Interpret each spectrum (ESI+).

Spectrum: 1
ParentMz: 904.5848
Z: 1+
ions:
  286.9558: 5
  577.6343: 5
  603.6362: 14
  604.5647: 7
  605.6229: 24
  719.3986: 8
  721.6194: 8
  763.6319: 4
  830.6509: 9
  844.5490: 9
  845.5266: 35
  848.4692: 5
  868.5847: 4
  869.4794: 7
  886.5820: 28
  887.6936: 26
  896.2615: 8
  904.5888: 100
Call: Ion formula probably C47H87NO13P+. This scan alone may not settle the call. Retention time: 2043 s.

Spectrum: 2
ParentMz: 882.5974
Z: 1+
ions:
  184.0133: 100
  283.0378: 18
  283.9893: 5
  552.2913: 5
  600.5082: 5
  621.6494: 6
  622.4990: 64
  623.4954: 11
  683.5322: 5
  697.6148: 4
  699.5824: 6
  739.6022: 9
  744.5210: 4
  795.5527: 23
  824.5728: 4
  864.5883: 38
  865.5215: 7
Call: Ion formula probably C52H85NO8P+. This scan alone may not settle the call. Retention time: 2154 s.

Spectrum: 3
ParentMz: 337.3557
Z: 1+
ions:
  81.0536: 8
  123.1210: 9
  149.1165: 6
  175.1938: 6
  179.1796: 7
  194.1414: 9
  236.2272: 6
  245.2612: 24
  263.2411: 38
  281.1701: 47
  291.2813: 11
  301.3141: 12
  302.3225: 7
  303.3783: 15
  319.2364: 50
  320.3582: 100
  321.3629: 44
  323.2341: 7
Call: Ion formula probably C22H45N2+. Much of the strong signal is not assigned to this ion. Retention time: 2050 s.

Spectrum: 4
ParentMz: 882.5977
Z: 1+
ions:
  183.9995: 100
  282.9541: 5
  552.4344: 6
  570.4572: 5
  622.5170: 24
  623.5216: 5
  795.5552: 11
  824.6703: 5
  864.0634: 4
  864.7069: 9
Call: A weak lead: PC 44:10, C52H84NO8P, [M+H]+. This scan alone may not settle the call. Retention time: 2091 s.

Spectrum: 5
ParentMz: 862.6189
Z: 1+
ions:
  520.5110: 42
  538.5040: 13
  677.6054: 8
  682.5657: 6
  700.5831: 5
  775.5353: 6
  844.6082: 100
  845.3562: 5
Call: Probably Hex2Cer 34:1;O2, C46H87NO13, as [M+H]+. This scan alone may not settle the call. Retention time: 2179 s.

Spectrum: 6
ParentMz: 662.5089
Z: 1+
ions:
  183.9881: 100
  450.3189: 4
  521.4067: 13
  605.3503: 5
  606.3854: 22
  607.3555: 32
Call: Ion formula probably C36H73NO7P+. This scan alone may not settle the call. Retention time: 2098 s.

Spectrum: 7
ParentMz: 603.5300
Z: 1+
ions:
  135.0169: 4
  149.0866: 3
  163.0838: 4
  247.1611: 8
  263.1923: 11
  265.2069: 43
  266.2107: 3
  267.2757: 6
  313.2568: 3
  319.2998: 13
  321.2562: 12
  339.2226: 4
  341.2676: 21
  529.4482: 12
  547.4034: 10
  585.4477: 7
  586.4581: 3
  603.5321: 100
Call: Ion formula C39H71O4+; adduct and structure open. This scan alone may not settle the call. Retention time: 2065 s.

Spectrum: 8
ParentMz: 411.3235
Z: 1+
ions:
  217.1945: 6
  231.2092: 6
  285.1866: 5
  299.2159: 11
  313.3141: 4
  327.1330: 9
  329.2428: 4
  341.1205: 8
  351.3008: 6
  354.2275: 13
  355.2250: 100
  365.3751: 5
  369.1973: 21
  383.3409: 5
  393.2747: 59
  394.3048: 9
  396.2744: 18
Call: Ion formula probably C28H43O2+. This scan alone may not settle the call. Retention time: 2118 s.

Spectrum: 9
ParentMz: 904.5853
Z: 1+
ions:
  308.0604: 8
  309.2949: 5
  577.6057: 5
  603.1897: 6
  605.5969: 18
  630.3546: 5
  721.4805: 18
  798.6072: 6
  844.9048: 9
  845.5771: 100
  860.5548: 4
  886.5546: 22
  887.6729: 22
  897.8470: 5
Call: Ion formula probably C47H87NO13P+. Retention time: 2116 s.

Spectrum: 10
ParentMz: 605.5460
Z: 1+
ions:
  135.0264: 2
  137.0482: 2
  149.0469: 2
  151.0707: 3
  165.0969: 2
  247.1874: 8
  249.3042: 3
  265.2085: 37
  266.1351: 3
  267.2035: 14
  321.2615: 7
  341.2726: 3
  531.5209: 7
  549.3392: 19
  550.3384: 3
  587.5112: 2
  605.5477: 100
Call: Ion formula probably C39H73O4+. This scan alone may not settle the call. Retention time: 2137 s.

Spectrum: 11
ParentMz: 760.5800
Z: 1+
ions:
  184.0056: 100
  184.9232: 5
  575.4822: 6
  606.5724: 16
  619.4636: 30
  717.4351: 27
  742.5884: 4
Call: Probably PC 34:1, C42H83NO8P, as [M]+. Retention time: 2103 s.

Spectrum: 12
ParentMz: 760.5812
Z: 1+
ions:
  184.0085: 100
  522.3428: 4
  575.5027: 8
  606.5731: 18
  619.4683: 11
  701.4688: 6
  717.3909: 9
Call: Likely formula C42H82NO8P ([M+H]+, ion C42H83NO8P+). Retention time: 2163 s.

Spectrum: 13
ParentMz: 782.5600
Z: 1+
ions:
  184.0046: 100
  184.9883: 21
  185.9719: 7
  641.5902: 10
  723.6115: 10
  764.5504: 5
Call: A weak lead: PC 34:1, C42H82NO8P, [M+Na]+. Another ion of the same compound would help confirm this. Retention time: 2089 s.

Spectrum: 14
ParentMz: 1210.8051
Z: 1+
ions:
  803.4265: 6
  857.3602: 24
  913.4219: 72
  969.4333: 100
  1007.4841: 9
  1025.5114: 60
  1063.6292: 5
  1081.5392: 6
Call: Ion formula probably C61H109N11NaO12+. Much of the strong signal is not assigned to this ion. Retention time: 2071 s.

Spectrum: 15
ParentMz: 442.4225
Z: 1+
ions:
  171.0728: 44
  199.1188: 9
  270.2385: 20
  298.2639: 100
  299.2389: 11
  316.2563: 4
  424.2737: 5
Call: Ion formula C27H56NO3+; adduct and structure open. This scan alone may not settle the call. Much of the strong signal is not assigned to this ion. Retention time: 2095 s.

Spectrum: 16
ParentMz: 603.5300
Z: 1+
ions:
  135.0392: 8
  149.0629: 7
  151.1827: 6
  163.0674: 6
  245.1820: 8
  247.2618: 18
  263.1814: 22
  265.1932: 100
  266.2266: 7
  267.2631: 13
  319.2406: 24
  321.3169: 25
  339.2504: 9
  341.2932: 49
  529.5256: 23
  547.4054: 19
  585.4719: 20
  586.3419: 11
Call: Ion formula probably C39H71O4+. Retention time: 2166 s.

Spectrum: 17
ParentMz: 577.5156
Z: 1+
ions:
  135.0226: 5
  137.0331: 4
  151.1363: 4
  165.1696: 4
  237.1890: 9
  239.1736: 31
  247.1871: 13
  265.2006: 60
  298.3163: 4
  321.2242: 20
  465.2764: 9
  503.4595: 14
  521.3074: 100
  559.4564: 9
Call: Ion formula C37H69O4+; adduct and structure open. This scan alone may not settle the call. Much of the strong signal is not assigned to this ion. Retention time: 2063 s.

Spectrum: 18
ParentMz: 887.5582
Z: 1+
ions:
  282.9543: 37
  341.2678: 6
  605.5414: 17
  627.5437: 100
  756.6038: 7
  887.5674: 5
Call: Likely formula C47H83O13P ([M+H]+, ion C47H84O13P+). This scan alone may not settle the call. Retention time: 2076 s.

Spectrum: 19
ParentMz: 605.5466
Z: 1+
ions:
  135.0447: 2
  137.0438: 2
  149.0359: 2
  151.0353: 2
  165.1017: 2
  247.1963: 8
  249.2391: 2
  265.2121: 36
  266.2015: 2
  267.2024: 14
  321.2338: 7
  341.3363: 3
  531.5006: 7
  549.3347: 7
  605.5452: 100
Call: Ion formula C39H73O4+; adduct and structure open. This scan alone may not settle the call. Retention time: 2075 s.

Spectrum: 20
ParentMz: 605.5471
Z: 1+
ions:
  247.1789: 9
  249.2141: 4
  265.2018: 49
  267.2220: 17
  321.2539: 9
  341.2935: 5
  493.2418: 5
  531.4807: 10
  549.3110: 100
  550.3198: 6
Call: Ion formula probably C39H73O4+. This scan alone may not settle the call. Much of the strong signal is not assigned to this ion. Retention time: 2208 s.

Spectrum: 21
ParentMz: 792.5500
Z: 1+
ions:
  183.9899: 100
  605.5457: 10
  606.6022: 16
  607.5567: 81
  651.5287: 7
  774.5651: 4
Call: Ion formula probably C45H79NO8P+. This scan alone may not settle the call. Retention time: 2100 s.

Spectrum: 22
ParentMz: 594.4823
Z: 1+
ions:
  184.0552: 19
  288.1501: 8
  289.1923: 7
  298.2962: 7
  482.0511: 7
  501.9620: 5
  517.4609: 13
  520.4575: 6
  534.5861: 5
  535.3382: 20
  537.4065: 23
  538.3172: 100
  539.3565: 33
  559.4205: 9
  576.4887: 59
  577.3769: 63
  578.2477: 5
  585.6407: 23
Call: Ion formula C32H69NO6P+; adduct and structure open. This scan alone may not settle the call. Much of the strong signal is not assigned to this ion. Retention time: 2180 s.

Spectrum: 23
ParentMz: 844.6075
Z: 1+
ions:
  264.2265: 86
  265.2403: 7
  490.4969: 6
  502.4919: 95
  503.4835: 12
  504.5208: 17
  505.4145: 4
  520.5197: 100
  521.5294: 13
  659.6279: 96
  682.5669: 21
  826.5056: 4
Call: Probably Hex2Cer 34:1;O2, C46H87NO13, as [M+H-H2O]+. This scan alone may not settle the call. Retention time: 2187 s.

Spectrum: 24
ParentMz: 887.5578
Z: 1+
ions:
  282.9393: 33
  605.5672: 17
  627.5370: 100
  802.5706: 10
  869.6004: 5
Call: Ion formula probably C47H84O13P+. This scan alone may not settle the call. Retention time: 2144 s.

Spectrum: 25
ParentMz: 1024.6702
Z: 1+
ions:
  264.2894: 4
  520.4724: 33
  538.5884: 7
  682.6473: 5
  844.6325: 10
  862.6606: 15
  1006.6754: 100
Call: Ion formula probably C52H98NO18+. Retention time: 2107 s.

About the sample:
Organism or sample type: Homo sapiens
Mass spectrometer: LTQ Orbitrap Velos
Preparation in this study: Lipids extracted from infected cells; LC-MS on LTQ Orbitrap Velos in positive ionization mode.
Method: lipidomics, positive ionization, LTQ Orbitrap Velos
Time: 36 h post-infection
Treatment: mock infection
Dose: MOI 5
Strain: 2B4
Material: cells
Study: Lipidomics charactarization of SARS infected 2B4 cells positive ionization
